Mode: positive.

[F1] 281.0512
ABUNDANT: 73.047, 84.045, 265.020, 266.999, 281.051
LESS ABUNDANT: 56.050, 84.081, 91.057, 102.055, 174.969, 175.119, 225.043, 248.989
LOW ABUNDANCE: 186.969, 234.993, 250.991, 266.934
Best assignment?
Reads as siloxane background ion. The spectrum may be mixed. Retention 165 s. Energy setting: 32.

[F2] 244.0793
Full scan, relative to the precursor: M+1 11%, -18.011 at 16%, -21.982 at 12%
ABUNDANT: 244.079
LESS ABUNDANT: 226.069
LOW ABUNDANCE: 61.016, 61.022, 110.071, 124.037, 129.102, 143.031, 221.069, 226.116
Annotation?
Losses from the precursor: H2O to 226.069. [M+Na]+ of C8H15NO6; best candidate, uncertain: N-Acetyl-D-Mannosamine, CC(=O)NC(C=O)C(O)C(O)C(O)CO. Likely class: Organooxygen compounds. Retention 166 s. Energy setting: 32.
Chance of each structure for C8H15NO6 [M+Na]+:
  N-Acetyl-D-Mannosamine, CC(=O)NC(C=O)C(O)C(O)C(O)CO 0.67
  N-acetylglucosamine, CC(=O)NC1C(O)OC(CO)C(O)C1O 0.07
  something else 0.26

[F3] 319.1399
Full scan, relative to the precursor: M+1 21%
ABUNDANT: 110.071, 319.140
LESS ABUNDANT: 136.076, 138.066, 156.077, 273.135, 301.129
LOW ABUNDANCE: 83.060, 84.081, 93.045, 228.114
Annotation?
Losses from the precursor: H2O to 301.129. [M+H]+ of C15H18N4O4; probably YH dipeptide, NC(Cc1ccc(O)cc1)C(=O)NC(Cc1cnc[nH]1)C(=O)O or a near isomer. Likely class: Carboxylic acids and derivatives. Retention 166 s. Energy setting: 32.
Chance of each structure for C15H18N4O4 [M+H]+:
  YH dipeptide, NC(Cc1ccc(O)cc1)C(=O)NC(Cc1cnc[nH]1)C(=O)O 0.75
  something else 0.25

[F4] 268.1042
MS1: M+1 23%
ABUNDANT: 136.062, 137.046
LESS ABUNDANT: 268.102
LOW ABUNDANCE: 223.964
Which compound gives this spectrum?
Losses from the precursor: C5H8O4 to 136.062. Peaks explained: 137.046 C5H5N4O+, 136.062 C5H6N5+. [M+H]+ of C10H13N5O4, probably Adenosine, Nc1ncnc2c1ncn2C1OC(CO)C(O)C1O. Likely class: Purine nucleosides. Retention 167 s. Energy setting: 32.
Chance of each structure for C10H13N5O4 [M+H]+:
  Adenosine, Nc1ncnc2c1ncn2C1OC(CO)C(O)C1O 0.80
  something else 0.20

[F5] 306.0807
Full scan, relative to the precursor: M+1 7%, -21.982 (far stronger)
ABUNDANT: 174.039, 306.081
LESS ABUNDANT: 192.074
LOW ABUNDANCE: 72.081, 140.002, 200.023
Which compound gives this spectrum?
Losses from the precursor: C5H8O4 to 174.039. Assigned ions: 192.074 C7H11N3NaO2+, 174.039 C5H5N5NaO+, 72.081 C4H10N+. Tentatively Guanosine, Nc1nc2c(ncn2C2OC(CO)C(O)C2O)c(=O)[nH]1 or a related isomer (C10H13N5O5, [M+Na]+). Retention 168 s. Energy setting: 32.
Chance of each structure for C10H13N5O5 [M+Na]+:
  Guanosine, Nc1nc2c(ncn2C2OC(CO)C(O)C2O)c(=O)[nH]1 0.27
  something else 0.73

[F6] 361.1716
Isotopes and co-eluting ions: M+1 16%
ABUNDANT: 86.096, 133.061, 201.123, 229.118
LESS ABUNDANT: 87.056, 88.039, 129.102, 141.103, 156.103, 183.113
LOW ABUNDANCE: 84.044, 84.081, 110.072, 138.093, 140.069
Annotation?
Fragment formulas: 201.123 C9H17N2O3+, 133.061 C4H9N2O3+. C14H25N4O7+; most likely C14H24N4O7 as [M+H]+. No structure assigned. Likely class: Polypeptides. Retention 168 s. Energy setting: 32.
Chance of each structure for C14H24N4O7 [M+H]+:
  Asp-Leu-Asn, CC(C)CC(NC(=O)C(N)CC(=O)O)C(=O)NC(CC(N)=O)C(=O)O 0.15
  something else 0.85

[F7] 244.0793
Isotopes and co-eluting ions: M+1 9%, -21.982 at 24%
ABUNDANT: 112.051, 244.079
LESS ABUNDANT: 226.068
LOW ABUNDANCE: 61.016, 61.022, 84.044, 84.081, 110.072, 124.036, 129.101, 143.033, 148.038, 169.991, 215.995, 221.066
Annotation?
Losses from the precursor: H2O to 226.068. C8H15NNaO6+; most likely C8H15NO6 as [M+Na]+. No structure assigned. Retention 169 s. Energy setting: 32.

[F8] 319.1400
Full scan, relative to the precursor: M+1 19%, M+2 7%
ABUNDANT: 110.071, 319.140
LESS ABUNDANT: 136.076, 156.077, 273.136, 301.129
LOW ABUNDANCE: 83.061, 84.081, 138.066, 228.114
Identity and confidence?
Losses from the precursor: H2O to 301.129. Tentatively histidyltyrosine, NC(Cc1cnc[nH]1)C(=O)NC(Cc1ccc(O)cc1)C(=O)O or a related isomer (C15H18N4O4, [M+H]+). Retention 171 s. Energy setting: 32.
Chance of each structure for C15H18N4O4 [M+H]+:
  histidyltyrosine, NC(Cc1cnc[nH]1)C(=O)NC(Cc1ccc(O)cc1)C(=O)O 0.35
  something else 0.65

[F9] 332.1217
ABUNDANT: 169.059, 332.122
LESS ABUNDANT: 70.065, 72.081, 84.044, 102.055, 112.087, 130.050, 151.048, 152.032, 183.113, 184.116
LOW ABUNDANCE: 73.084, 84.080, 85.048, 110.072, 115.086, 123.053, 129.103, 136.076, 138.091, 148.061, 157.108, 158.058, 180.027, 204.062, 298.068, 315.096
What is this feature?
Fragment formulas: 183.113 C9H15N2O2+, 169.059 C5H10N2NaO3+, 151.048 C5H8N2NaO2+, 84.044 C4H6NO+. Tentatively tyrosylglutamine, NC(=O)CCC(NC(=O)C(N)Cc1ccc(O)cc1)C(=O)O or a related isomer (C14H19N3O5, [M+Na]+). Likely class: Carboxylic acids and derivatives. The spectrum may be mixed. Retention 171 s. Energy setting: 32.
Chance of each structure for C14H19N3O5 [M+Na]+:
  tyrosylglutamine, NC(=O)CCC(NC(=O)C(N)Cc1ccc(O)cc1)C(=O)O 0.59
  something else 0.41

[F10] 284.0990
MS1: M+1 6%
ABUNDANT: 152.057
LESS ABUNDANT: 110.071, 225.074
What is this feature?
Losses from the precursor: C5H8O4 to 152.057. Fragment formulas: 152.057 C5H6N5O+, 110.071 C5H8N3+. Tentatively Guanosine, Nc1nc2c(ncn2C2OC(CO)C(O)C2O)c(=O)[nH]1 or a related isomer (C10H13N5O5, [M+H]+). Likely class: Purine nucleosides. Retention 172 s. Energy setting: 32.

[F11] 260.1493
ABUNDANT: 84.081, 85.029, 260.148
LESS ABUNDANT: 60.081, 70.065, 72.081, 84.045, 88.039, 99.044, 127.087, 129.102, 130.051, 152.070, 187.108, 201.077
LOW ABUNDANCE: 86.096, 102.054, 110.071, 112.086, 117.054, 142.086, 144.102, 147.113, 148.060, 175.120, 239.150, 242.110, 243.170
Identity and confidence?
Peaks explained: 99.044 C5H7O2+, 85.029 C4H5O2+, 84.081 C5H10N+, 84.045 C4H6NO+, 72.081 C4H10N+, 70.065 C4H8N+. Tentatively the lipid CAR 5:1;O (C12H21NO5, [M+H]+). The spectrum may be mixed. Retention 172 s. Energy setting: 32.

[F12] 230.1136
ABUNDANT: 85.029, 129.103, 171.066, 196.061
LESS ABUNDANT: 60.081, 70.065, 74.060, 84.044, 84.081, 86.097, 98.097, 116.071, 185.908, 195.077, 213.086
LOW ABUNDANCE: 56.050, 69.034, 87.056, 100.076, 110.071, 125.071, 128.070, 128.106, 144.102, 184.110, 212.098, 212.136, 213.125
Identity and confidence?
Tentative composition C9H16N3O4+. The spectrum may be mixed. Retention 172 s. Energy setting: 32.

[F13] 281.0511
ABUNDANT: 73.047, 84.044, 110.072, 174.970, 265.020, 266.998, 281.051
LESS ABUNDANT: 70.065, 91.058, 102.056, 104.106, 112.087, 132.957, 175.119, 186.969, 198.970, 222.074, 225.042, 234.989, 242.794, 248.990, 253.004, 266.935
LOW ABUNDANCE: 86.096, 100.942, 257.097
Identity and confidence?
Reads as siloxane background ion. The spectrum may be mixed. Retention 173 s. Energy setting: 32.

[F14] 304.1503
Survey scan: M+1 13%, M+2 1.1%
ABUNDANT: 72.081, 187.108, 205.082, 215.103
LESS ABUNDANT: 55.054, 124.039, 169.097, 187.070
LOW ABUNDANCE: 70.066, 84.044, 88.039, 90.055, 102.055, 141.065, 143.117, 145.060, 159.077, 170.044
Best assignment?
C12H22N3O6+; most likely C12H21N3O6 as [M+H]+. No structure assigned. Likely class: Polypeptides. Retention 173 s. Energy setting: 32.
Chance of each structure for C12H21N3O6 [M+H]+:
  Val-Asp-Ala, CC(NC(=O)C(CC(=O)O)NC(=O)C(N)C(C)C)C(=O)O 0.30
  something else 0.70

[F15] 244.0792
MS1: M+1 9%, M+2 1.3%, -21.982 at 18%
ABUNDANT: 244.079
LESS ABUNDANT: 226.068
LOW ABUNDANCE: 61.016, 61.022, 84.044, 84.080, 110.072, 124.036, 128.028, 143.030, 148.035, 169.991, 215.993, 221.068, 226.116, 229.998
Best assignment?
Losses from the precursor: H2O to 226.068. C8H15NNaO6+; most likely C8H15NO6 as [M+Na]+. No structure assigned. A better scan would help confirm this. Retention 173 s. Energy setting: 32.
Chance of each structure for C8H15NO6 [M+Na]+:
  N-Acetyl-D-Mannosamine, CC(=O)NC(C=O)C(O)C(O)C(O)CO 0.15
  something else 0.85

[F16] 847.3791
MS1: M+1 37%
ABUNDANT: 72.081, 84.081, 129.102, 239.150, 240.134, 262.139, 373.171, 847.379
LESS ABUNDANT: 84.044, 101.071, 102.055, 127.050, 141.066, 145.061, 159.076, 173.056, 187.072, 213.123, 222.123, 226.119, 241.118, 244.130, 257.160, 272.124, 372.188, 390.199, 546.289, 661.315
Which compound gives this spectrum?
Main product ions: 240.134 C11H18N3O3+, 129.102 C6H13N2O+, 72.081 C4H10N+. C33H55N10O16+; most likely C33H54N10O16 as [M+H]+. No structure assigned. Likely class: Carboxylic acids and derivatives. Retention 174 s. Energy setting: 32.

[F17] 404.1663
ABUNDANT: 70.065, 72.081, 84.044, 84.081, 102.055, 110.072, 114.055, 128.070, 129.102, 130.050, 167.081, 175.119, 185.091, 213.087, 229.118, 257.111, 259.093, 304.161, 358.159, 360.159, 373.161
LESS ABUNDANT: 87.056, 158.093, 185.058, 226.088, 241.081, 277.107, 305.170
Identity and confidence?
Tentative composition C16H26N3O9+. The spectrum may be mixed. Retention 176 s. Energy setting: 32.
Chance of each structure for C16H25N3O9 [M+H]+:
  CC(=O)C(CCC(=O)O)NC(=O)C(CCC(=O)O)NC(=O)C(N)CCC(=O)O 0.07
  CC(CCC(=O)O)NC(=O)CCC(NC=O)C(=O)NC(CCC(=O)O)C(=O)O 0.04
  something else 0.89

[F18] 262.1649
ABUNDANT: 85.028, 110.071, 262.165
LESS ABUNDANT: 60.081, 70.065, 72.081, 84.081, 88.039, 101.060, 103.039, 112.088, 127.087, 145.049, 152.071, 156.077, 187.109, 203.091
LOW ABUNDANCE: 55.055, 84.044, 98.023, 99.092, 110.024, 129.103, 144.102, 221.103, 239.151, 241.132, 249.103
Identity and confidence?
Tentatively the lipid CAR 5:0;O (C12H23NO5, [M+H]+). The spectrum may be mixed. Retention 177 s. Energy setting: 32.

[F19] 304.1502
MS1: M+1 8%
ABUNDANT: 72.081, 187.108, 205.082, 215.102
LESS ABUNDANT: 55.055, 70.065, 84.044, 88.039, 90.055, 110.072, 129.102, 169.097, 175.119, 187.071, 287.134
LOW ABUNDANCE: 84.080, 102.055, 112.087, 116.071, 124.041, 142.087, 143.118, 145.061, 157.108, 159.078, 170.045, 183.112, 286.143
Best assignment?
C12H22N3O6+; most likely C12H21N3O6 as [M+H]+. No structure assigned. Likely class: Polypeptides. Retention 178 s. Energy setting: 32.
Chance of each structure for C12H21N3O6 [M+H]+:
  Val-Asp-Ala, CC(NC(=O)C(CC(=O)O)NC(=O)C(N)C(C)C)C(=O)O 0.30
  something else 0.70

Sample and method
Sample origin: Homo sapiens
Mass spectrometer: Thermo Q Exactive HF-X Orbitrap
Run details: material: seminal plasma; birth outcome: Not-live birth; clinical group: low semen quality; seminal quality: LSQ; chromatography: Reversed phase; Acquity UPLC HSS T3 C18 (100 x 2.1mm, 1.8um)
Dataset: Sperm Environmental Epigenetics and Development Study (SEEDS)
